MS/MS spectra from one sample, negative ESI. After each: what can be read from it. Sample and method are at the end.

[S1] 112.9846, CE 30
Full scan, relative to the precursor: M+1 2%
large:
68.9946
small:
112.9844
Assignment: [M-H]- of C2HF3O2, probably Trifluoroacetic acid, O=C(O)C(F)(F)F. A better scan would help confirm this. Observed at 111 s.
Annotated peaks: m/z 112.9844 C2F3O2- (precursor); m/z 68.9946 CF3-
Chance of each structure for C2HF3O2 [M-H]-: Trifluoroacetic acid, O=C(O)C(F)(F)F (77%); something else (23%)

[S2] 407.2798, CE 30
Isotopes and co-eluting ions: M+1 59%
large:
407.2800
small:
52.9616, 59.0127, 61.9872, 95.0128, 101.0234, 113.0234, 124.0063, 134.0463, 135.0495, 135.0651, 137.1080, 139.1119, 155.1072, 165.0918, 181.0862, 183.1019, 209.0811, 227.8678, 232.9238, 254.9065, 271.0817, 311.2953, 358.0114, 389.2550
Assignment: Unassigned. Observed at 112 s.

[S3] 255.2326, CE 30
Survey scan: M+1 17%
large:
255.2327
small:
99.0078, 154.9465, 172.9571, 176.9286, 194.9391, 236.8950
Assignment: Likely formula C16H32O2 ([M-H]-, ion C16H31O2-). Observed at 112 s.

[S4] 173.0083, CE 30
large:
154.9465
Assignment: Ion formula probably C6H5O6-. The call may need more than this one scan. Much of the strong signal is not assigned to this ion. The spectrum may be mixed. Observed at 112 s.

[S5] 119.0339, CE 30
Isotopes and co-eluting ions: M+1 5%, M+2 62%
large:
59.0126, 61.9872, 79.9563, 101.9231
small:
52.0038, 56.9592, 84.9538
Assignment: Ion formula probably C4H7O4-. Another ion of the same compound would help confirm this. Observed at 112 s.

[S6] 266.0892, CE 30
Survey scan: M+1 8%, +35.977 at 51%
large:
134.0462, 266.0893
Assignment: [M-H]- of C10H13N5O4, probably Adenosine, Nc1ncnc2c1ncn2C1OC(CO)C(O)C1O. Observed at 113 s.
Annotated peaks: m/z 266.0893 C10H12N5O4- (precursor); m/z 134.0462 C5H4N5- deprotonated adenine
Chance of each structure for C10H13N5O4 [M-H]-: Adenosine, Nc1ncnc2c1ncn2C1OC(CO)C(O)C1O (79%); something else (21%)

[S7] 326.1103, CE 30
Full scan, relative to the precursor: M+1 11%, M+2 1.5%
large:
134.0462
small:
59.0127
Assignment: [M+CH3COO]- of C10H13N5O4, probably Adenosine, Nc1ncnc2c1ncn2C1OC(CO)C(O)C1O. Observed at 113 s.
Annotated peaks: m/z 134.0462 C5H4N5- deprotonated adenine; m/z 59.0127 C2H3O2-
Chance of each structure for C10H13N5O4 [M+CH3COO]-: Adenosine, Nc1ncnc2c1ncn2C1OC(CO)C(O)C1O (72%); something else (28%)

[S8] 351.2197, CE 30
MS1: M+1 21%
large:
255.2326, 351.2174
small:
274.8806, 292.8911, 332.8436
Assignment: Ion formula probably C20H31O5-. A better scan would help confirm this. Observed at 113 s.

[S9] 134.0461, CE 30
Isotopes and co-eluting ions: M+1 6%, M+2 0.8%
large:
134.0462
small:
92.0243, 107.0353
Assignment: Likely inorganic or metal-containing ion. A better scan would help confirm this. Observed at 114 s.

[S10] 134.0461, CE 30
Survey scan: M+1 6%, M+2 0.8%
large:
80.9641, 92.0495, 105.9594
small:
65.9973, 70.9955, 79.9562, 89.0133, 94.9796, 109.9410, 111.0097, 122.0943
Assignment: Likely inorganic or metal-containing ion. Observed at 114 s.

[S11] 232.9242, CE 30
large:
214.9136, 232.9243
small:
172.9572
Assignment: Likely inorganic or metal-containing ion. Observed at 114 s.

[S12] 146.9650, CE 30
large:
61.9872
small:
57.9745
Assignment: Likely inorganic or metal-containing ion. Observed at 115 s.

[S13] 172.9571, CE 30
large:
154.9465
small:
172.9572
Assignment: Likely inorganic or metal-containing ion. Observed at 115 s.

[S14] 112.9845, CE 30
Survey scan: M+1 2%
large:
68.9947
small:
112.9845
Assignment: Tentatively Trifluoroacetic acid, O=C(O)C(F)(F)F (C2HF3O2, [M-H]-). Observed at 115 s.
Annotated peaks: m/z 112.9845 C2F3O2- (precursor); m/z 68.9947 CF3-
Chance of each structure for C2HF3O2 [M-H]-: Trifluoroacetic acid, O=C(O)C(F)(F)F (65%); something else (35%)

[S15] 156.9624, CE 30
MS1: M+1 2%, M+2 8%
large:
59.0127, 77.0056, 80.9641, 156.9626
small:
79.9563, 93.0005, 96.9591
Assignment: Tentatively 1-hydroxy-2-sulfosulfanylethane, O=S(=O)(O)SCCO (C2H6O4S2, [M-H]-). Observed at 115 s.
Annotated peaks: m/z 156.9626 C2H5O4S2- (precursor); m/z 96.9591 HO4S-; m/z 93.0005 C2H5O2S-; m/z 80.9641 HO3S-; m/z 77.0056 C2H5OS-; m/z 59.0127 C2H3O2-
Chance of each structure for C2H6O4S2 [M-H]-: 1-hydroxy-2-sulfosulfanylethane, O=S(=O)(O)SCCO (68%); sulfosulfanyloxyethane, CCOSS(=O)(=O)O (6%); something else (26%)

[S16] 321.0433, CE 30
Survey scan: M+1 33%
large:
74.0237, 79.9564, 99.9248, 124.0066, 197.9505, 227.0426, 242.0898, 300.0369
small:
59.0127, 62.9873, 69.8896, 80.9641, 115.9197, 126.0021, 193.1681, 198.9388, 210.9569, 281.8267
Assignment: Not annotated. Observed at 115 s.

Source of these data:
Organism or sample type: Mus musculus
Acquired on: Thermo Q Exactive HF-X Orbitrap
Genotype: wild type
Extract: acetonitrile/methanol/water 4/4/2
Material: Liver
Method: HILIC negative mode
Treatment: fed (control)
Study: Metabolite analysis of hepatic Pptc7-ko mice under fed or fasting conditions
